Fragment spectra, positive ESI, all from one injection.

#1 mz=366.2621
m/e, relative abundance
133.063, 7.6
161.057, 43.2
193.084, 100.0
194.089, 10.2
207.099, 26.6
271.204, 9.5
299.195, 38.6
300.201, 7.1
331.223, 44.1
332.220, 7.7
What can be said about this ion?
Ion formula probably C21H36NO4+. Some main peaks are unassigned, so the spectrum may be mixed. tR 313 s.

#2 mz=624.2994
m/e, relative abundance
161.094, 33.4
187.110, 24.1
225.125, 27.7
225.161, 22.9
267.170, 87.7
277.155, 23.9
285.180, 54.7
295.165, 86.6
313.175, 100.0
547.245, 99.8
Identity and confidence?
Not annotated. tR 301 s.

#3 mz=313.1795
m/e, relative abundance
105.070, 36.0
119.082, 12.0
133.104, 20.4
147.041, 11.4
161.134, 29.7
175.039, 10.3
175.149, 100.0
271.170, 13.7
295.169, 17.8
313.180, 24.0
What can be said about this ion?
Neutral losses: H2O to 295.169. Ion formula probably C20H25O3+. Another ion of the same compound would help confirm this. tR 293 s.

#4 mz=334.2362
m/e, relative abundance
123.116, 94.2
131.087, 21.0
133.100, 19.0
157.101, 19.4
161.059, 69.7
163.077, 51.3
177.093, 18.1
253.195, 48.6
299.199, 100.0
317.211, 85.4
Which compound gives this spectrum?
Neutral losses: H2O + NH3 to 299.199. Small ions: 157.101 C12H13+, 133.100 C10H13+, 123.116 C9H15+. tR 313 s.

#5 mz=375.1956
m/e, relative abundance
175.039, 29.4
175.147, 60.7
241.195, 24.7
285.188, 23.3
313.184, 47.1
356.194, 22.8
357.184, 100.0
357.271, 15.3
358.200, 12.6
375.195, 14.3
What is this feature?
Neutral losses: H2O to 357.184. tR 290 s.

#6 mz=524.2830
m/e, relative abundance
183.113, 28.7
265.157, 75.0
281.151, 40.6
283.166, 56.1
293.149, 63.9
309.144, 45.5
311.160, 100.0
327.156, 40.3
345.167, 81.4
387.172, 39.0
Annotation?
No confident match or formula. tR 311 s.

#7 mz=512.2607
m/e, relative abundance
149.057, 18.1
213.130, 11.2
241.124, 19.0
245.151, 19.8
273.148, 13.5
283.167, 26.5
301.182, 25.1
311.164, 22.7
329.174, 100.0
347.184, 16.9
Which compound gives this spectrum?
Fragments: 347.184 C20H27O5+, 329.174 C20H25O4+, 283.167 C19H23O2+, 245.151 C16H21O2+. Ion formula probably C29H38NO7+. tR 297 s.

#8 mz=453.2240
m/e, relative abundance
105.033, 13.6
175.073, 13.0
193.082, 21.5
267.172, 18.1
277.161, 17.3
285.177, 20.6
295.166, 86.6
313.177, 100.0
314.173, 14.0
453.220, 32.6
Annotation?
Main product ions: 313.177 C20H25O3+, 295.166 C20H23O2+, 267.172 C19H23O+, 105.033 C7H5O+. Ion formula probably C27H33O6+. tR 313 s.

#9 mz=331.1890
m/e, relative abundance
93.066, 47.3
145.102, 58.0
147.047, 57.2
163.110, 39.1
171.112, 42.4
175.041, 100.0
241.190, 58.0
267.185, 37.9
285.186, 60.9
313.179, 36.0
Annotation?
Neutral losses: H2O to 313.179. Fragments: 313.179 C20H25O3+, 163.110 C11H15O+. C20H27O4+; most likely C20H26O4 as [M+H]+. No structure assigned. Some main peaks are unassigned, so the spectrum may be mixed. tR 302 s.

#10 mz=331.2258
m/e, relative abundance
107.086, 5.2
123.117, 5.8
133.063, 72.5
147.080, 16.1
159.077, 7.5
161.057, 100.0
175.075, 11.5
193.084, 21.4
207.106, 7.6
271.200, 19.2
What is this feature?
C21H31O3+; most likely C21H30O3 as [M+H]+. No structure assigned. This scan alone may not settle the call. tR 311 s.

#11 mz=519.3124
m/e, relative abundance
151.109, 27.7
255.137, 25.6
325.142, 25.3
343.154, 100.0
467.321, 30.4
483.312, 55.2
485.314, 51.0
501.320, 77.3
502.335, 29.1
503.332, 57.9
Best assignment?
Unassigned. tR 290 s.

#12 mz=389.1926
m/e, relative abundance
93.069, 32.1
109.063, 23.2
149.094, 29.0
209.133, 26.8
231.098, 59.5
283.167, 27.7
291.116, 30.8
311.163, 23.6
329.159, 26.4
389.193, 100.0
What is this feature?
Small ions: 93.069 C7H9+. tR 306 s.

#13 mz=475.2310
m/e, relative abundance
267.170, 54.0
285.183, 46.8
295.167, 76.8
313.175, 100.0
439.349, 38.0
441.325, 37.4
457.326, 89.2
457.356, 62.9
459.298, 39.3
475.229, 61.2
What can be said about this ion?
Neutral losses: C6H12O6 to 295.167. Fragment formulas: 295.167 C20H23O2+, 285.183 C19H25O2+. Ion formula probably C26H35O8+. Some main peaks are unassigned, so the spectrum may be mixed. tR 311 s.

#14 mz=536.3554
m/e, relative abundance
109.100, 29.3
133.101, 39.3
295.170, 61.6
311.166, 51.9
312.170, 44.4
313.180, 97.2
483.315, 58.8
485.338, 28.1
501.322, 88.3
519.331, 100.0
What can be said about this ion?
Peaks explained: 133.101 C10H13+, 109.100 C8H13+. Ion formula probably C30H50NO7+. tR 292 s.

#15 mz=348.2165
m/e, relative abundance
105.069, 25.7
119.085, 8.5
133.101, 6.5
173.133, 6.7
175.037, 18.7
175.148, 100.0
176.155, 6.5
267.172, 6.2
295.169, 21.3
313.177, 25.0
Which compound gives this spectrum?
Fragments: 313.177 C20H25O3+, 267.172 C19H23O+, 175.037 C10H7O3+, 119.085 C9H11+, 105.069 C8H9+. C20H30NO4+; most likely C20H26O4 as [M+NH4]+. No structure assigned. tR 292 s.

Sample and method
Source: Euphorbia abdelkuri
MS platform: maXis
Material: whole plant, pooled specimens
Method: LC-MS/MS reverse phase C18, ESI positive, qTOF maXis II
Extract: ethyl acetate then acetonitrile
Setting: botanical garden greenhouse
Title: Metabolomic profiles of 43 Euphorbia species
